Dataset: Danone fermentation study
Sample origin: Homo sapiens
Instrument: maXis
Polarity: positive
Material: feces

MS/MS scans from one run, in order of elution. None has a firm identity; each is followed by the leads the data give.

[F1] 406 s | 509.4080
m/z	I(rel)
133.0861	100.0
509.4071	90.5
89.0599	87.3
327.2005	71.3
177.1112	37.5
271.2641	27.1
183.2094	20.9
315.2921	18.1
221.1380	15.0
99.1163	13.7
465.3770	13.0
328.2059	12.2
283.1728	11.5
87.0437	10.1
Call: Ion C27H57O8+, likely [M+H]+ of C27H56O8; structure open. Estimated probability 0.88.
Ranked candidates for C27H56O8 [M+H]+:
CCCCCCCCCCCCCOCCOCCOCCOCCOCCOCCOCCO: 0.27
CC(C)CCCCCCCCCCOCCOCCOCCOCCOCCOCCOCCO: 0.11
something else: 0.62
Peaks:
509.4071 C27H57O8+ precursor
465.3770 C25H53O7+ (C2H4O lost)
327.2005 C14H31O8+
271.2641 C17H35O2+
183.2094 C13H27+
99.1163 C7H15+
87.0437 C4H7O2+

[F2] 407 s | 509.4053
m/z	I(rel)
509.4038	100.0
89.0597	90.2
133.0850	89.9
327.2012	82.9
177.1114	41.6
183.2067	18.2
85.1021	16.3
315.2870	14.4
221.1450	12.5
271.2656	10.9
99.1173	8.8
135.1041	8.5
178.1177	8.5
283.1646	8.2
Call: Ion C27H57O8+, likely [M+H]+ of C27H56O8; structure open. Estimated probability 0.85.
Ranked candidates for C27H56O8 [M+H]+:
CCCCCCCCCCCCCOCCOCCOCCOCCOCCOCCOCCO: 0.27
CC(C)CCCCCCCCCCOCCOCCOCCOCCOCCOCCOCCO: 0.11
something else: 0.62
Peaks:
509.4038 C27H57O8+ precursor
327.2012 C14H31O8+
99.1173 C7H15+

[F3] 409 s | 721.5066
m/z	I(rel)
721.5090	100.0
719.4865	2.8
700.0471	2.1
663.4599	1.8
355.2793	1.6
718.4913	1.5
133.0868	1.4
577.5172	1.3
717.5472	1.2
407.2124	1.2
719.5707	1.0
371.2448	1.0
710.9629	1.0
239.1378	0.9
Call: Tentative composition C36H74NaO12+. Another ion of the same compound would help confirm this.

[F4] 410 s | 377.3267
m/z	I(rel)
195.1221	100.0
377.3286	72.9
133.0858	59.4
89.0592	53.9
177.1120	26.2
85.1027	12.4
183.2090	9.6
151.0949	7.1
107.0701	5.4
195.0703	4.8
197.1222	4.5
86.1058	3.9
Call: Formula candidates: C21H45O5+ (score 0.53, explains 55%). If right, neutral C21H44O5, [M+H]+. If C21H45O5+: fragments: 195.1221 C8H19O5+, 107.0701 C4H11O3+.

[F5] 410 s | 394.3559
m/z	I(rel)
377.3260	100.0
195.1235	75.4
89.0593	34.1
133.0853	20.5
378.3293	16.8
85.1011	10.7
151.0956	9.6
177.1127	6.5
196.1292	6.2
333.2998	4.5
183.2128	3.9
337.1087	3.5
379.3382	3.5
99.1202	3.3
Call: Low-mass fragments fit 89.0593 C4H9O2+, 85.1011 C6H13+.

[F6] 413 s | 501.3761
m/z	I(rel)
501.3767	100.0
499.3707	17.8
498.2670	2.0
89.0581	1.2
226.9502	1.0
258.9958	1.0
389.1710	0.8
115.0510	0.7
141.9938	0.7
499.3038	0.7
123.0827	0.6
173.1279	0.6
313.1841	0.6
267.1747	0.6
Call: Tentative composition C26H54NaO7+. Another ion of the same compound would help confirm this.

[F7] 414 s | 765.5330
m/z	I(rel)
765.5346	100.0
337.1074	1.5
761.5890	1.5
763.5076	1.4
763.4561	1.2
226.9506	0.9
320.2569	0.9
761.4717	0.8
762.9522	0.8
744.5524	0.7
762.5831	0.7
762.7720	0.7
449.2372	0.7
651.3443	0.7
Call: Tentative composition C38H78NaO13+. Another ion of the same compound would help confirm this.

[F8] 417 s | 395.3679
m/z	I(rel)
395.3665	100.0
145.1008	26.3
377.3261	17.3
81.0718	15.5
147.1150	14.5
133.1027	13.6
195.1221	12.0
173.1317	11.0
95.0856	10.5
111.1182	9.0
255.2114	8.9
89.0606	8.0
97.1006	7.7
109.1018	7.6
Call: Tentative composition C29H47+. This scan alone may not settle the call.

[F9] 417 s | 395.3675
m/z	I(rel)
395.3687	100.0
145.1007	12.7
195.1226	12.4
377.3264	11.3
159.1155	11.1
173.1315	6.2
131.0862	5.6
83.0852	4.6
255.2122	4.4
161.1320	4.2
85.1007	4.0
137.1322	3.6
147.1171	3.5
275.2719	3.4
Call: Tentative composition C29H47+. This scan alone may not settle the call.

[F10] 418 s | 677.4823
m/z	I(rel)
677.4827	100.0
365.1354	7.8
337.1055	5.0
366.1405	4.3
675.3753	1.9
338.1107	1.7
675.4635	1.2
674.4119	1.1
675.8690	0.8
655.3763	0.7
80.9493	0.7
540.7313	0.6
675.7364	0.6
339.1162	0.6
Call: Tentative composition C34H70NaO11+. Another ion of the same compound would help confirm this.

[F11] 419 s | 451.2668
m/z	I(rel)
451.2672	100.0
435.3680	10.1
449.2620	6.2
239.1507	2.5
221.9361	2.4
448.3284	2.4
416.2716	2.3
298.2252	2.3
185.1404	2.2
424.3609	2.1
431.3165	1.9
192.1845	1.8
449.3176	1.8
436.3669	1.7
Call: The ion is C23H40NaO7+. Another ion of the same compound would help confirm this.

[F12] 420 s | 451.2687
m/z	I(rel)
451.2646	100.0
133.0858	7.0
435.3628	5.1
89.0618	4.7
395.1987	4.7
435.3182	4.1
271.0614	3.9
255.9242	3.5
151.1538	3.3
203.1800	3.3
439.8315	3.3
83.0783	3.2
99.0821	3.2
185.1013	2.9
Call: Tentative composition C23H40NaO7+. Another ion of the same compound would help confirm this.

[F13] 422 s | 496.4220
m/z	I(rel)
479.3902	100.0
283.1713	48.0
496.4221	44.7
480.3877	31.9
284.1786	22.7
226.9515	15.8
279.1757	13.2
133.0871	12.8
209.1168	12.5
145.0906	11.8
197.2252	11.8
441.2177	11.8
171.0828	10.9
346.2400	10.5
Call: Tentative composition C26H58NO7+. This scan alone may not settle the call.

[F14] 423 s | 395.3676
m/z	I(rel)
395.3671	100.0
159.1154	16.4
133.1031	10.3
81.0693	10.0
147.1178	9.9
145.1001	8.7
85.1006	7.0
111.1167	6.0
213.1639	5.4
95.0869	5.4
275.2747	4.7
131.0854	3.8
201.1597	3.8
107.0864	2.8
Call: The ion is C29H47+. This scan alone may not settle the call.

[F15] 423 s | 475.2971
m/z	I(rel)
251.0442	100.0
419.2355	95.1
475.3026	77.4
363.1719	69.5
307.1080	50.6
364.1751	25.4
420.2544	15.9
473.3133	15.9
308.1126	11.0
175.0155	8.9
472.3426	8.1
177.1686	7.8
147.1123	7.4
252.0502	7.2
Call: Neutral losses: C4H8 to 419.2355. Low-mass fragments fit 147.1123 C6H15N2O2+.

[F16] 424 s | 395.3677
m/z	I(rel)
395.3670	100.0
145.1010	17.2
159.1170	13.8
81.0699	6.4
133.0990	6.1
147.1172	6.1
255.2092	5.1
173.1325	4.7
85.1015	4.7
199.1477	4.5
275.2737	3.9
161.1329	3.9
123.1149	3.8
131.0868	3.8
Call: Tentative composition C29H47+. Likely class: Steroids and steroid derivatives. Estimated probability 0.88.
Ranked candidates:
Ikshusterol, CCC(CCC(C)C1CCC2C3C(O)C=C4CC(O)CCC4(C)C3CCC12C)C(C)C as [M+H-2H2O]+: 0.19
Stigmast-4-ene-3,6-diol, CCC(CCC(C)C1CCC2C3CC(O)C4=CC(O)CCC4(C)C3CCC12C)C(C)C as [M+H-2H2O]+: 0.04
CCC(CCC(C)C1CCC2C3C=CC4=CC=CCC4(C)C3CCC12C)C(C)C as [M+H]+: 0.04
something else: 0.73
Peaks:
395.3670 C29H47+ precursor
275.2737 C20H35+
255.2092 C19H27+
199.1477 C15H19+
173.1325 C13H17+
161.1329 C12H17+
159.1170 C12H15+
147.1172 C11H15+
145.1010 C11H13+
85.1015 C6H13+
81.0699 C6H9+

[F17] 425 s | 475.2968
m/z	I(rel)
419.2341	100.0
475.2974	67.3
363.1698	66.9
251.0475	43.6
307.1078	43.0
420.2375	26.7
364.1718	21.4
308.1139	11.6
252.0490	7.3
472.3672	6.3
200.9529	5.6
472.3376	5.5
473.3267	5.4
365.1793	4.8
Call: Ion C28H44O4P+, likely [M+H]+ of C28H43O4P; structure open. Likely class: Organic phosphoric acids and derivatives. Estimated probability 0.86.
Ranked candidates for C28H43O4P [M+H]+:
bis(2,4-ditert-butylphenyl) hydrogen phosphate, CC(C)(C)c1ccc(OP(=O)(O)Oc2ccc(C(C)(C)C)cc2C(C)(C)C)c(C(C)(C)C)c1: 0.30
bis(2,6-ditert-butylphenyl) hydrogen phosphate, CC(C)(C)c1cccc(C(C)(C)C)c1OP(=O)(O)Oc1c(C(C)(C)C)cccc1C(C)(C)C: 0.07
CC(C)(C)CC(C)(C)c1ccc(OP(=O)(O)Oc2ccc(C(C)(C)CC(C)(C)C)cc2)cc1: 0.04
bis(3,5-ditert-butylphenyl) hydrogen phosphate, CC(C)(C)c1cc(OP(=O)(O)Oc2cc(C(C)(C)C)cc(C(C)(C)C)c2)cc(C(C)(C)C)c1: 0.03
something else: 0.56
Peaks:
475.2974 C28H44O4P+ precursor
419.2341 C24H36O4P+ (C4H8 lost)
363.1698 C20H28O4P+
307.1078 C16H20O4P+

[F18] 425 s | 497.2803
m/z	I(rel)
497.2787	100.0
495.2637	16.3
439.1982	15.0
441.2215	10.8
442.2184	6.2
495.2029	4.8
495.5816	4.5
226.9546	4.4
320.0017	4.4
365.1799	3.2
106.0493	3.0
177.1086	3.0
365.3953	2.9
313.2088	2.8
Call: Tentative composition C28H43NaO4P+. Another ion of the same compound would help confirm this.

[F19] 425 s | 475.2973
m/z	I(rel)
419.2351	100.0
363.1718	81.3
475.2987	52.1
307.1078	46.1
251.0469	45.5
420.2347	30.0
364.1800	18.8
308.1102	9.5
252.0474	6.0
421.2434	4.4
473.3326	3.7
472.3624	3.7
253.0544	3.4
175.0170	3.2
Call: [M+H]+ of C28H43O4P; best candidate, uncertain: bis(2,4-ditert-butylphenyl) hydrogen phosphate, CC(C)(C)c1ccc(OP(=O)(O)Oc2ccc(C(C)(C)C)cc2C(C)(C)C)c(C(C)(C)C)c1. Likely class: Organic phosphoric acids and derivatives. Estimated probability 0.55.
Ranked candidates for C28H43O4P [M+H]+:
bis(2,4-ditert-butylphenyl) hydrogen phosphate, CC(C)(C)c1ccc(OP(=O)(O)Oc2ccc(C(C)(C)C)cc2C(C)(C)C)c(C(C)(C)C)c1: 0.55
something else: 0.45
Peaks:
475.2987 C28H44O4P+ precursor
419.2351 C24H36O4P+ (C4H8 lost)
364.1800 C20H29O4P+•
363.1718 C20H28O4P+
307.1078 C16H20O4P+
251.0469 C12H12O4P+

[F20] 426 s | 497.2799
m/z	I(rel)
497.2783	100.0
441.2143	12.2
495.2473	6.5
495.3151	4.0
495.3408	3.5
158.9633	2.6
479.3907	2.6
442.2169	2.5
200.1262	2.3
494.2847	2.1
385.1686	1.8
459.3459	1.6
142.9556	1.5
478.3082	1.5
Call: Tentative composition C28H43NaO4P+. Another ion of the same compound would help confirm this.

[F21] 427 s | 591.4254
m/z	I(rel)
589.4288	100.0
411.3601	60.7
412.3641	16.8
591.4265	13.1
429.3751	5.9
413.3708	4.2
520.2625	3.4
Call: Tentative composition C35H59O7+. This scan alone may not settle the call. Much of the strong signal is not assigned to this ion.

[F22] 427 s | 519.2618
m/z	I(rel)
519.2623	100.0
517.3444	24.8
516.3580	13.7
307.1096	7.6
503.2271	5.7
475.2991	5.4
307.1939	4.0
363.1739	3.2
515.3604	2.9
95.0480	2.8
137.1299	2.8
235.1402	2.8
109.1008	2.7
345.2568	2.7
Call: Low-mass fragments fit 109.1008 C8H13+.

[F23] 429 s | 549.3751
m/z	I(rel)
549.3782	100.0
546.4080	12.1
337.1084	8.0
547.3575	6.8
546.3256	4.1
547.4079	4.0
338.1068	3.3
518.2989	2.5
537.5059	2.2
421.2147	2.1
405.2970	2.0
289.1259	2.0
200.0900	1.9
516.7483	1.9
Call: Tentative composition C32H53O7+. This scan alone may not settle the call.

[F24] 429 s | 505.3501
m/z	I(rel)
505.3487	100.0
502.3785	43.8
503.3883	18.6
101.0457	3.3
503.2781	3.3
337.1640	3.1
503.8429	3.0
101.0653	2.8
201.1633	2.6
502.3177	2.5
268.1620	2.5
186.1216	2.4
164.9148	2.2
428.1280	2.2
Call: Tentative composition C30H49O6+. This scan alone may not settle the call.

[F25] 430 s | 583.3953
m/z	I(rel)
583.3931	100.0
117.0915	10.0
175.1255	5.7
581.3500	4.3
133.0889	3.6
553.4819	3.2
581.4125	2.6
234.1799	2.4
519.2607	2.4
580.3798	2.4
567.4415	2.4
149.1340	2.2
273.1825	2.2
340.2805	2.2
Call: Tentative composition C34H56NaO6+. Another ion of the same compound would help confirm this.

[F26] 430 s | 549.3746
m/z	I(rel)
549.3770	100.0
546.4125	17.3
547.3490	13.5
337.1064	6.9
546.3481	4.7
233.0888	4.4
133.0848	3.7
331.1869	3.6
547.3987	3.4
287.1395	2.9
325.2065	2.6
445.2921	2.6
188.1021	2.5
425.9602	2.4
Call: Tentative composition C32H53O7+. This scan alone may not settle the call.

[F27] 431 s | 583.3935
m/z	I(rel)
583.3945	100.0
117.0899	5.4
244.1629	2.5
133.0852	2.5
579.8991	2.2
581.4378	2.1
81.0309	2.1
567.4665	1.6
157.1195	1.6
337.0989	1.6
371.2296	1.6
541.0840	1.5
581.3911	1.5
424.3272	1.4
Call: Tentative composition C34H56NaO6+. Another ion of the same compound would help confirm this.

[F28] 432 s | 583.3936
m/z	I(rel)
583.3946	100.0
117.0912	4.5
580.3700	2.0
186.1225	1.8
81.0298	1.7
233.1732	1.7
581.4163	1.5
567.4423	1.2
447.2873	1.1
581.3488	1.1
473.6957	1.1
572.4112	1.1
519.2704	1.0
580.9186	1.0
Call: Tentative composition C34H56NaO6+. Another ion of the same compound would help confirm this.

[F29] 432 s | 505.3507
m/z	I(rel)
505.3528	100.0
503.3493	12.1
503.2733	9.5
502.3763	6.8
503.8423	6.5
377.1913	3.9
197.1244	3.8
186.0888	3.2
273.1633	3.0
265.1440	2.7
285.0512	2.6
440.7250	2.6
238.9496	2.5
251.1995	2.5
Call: Tentative composition C30H49O6+. This scan alone may not settle the call.
